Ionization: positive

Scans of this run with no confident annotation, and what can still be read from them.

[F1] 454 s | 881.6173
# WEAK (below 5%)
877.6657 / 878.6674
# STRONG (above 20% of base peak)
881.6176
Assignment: Ion formula C44H90NaO15+; adduct and structure open. Another ion of the same compound would help confirm this.

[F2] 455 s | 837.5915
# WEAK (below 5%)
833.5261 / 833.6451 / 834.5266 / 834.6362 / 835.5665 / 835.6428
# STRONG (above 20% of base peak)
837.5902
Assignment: Best ion formula, uncertain: C42H86NaO14+. Another ion of the same compound would help confirm this.

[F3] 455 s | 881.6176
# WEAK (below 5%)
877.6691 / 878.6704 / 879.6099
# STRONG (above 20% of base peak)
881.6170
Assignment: Best ion formula, uncertain: C44H90NaO15+. Another ion of the same compound would help confirm this.

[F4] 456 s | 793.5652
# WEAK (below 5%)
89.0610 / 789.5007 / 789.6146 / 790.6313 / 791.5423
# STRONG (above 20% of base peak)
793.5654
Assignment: Best ion formula, uncertain: C40H82NaO13+. Another ion of the same compound would help confirm this.

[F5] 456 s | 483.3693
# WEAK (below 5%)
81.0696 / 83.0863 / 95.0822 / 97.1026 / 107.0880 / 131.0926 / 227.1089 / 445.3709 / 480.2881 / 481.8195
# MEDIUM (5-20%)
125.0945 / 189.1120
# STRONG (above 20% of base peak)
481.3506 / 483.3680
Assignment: Best ion formula, uncertain: C28H51O6+. This scan alone may not settle the call.

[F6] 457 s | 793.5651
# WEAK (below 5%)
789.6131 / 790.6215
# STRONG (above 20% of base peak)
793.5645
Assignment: Best ion formula, uncertain: C40H82NaO13+. Another ion of the same compound would help confirm this.

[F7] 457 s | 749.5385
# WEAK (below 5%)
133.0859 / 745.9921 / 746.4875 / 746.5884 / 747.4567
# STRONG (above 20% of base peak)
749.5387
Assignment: Best ion formula, uncertain: C38H78NaO12+. Another ion of the same compound would help confirm this.

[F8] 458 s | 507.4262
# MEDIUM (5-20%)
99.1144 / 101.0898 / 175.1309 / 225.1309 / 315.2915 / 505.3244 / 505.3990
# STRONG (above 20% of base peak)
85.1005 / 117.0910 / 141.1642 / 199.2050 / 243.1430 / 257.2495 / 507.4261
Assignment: Likely formula C28H58O7 ([M+H]+, ion C28H59O7+). Class: Organooxygen compounds. This scan alone may not settle the call.
Peak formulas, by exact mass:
- m/z 507.4261 C28H59O7+ precursor
- m/z 199.2050 C13H27O+
- m/z 141.1642 C10H21+
- m/z 117.0910 C6H13O2+
- m/z 85.1005 C6H13+

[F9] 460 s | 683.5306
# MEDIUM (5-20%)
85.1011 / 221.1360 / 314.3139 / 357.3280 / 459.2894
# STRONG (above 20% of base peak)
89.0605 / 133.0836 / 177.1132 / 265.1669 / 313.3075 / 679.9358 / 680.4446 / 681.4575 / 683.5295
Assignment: Best ion formula, uncertain: C36H75O11+. This scan alone may not settle the call.

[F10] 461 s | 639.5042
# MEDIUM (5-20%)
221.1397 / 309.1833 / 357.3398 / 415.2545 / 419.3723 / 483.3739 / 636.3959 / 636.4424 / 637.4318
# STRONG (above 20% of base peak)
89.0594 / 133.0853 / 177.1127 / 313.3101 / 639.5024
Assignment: Best ion formula, uncertain: C34H71O10+. This scan alone may not settle the call.
Peak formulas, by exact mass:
- m/z 639.5024 C34H71O10+ precursor
- m/z 419.3723 C24H51O5+
- m/z 415.2545 C18H39O10+
- m/z 313.3101 C20H41O2+
Chance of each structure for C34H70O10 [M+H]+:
- CCCCCCCCCCCCCCCCOCCOCCOCCOCCOCCOCCOCCOCCOCCO (15%)
- CC(C)(C)OCCCCCCCCCCCCCCOCCOCCOCCOCCOCCOCCOCCOCCO (4%)
- not listed (81%)

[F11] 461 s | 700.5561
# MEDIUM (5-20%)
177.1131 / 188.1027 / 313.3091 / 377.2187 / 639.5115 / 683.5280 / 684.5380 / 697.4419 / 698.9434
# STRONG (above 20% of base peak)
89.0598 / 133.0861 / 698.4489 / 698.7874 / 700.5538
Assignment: Best ion formula, uncertain: C36H78NO11+.

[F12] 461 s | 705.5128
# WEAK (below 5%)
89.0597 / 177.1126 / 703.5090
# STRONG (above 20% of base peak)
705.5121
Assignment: [M+Na]+ of C36H74O11; a weak lead is CCCCCCCCCCCCCCCCOCCOCCOCCOCCOCCOCCOCCOCCOCCOCCO or something close to it. Another ion of the same compound would help confirm this.
Peak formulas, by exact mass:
- m/z 177.1126 C8H17O4+
- m/z 89.0597 C4H9O2+

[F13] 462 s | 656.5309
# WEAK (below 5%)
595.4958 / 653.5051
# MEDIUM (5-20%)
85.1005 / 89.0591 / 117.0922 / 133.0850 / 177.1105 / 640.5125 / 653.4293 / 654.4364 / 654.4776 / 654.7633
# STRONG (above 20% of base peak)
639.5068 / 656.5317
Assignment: Likely formula C34H70O10 ([M+NH4]+, ion C34H74NO10+).

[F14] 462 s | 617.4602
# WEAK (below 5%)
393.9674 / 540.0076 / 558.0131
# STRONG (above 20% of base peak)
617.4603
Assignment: Best ion formula, uncertain: C32H66NaO9+. Another ion of the same compound would help confirm this.

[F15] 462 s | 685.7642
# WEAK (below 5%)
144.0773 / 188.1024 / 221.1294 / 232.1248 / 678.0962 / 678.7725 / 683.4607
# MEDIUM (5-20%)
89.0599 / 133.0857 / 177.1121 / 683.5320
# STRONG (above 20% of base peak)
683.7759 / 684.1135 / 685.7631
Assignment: Low-mass fragments fit 133.0857 C6H13O3+, 89.0599 C4H9O2+. Often a marker: 133.0857 (polyethylene glycol unit), 89.0599 (polyethylene glycol unit); isomers are possible.
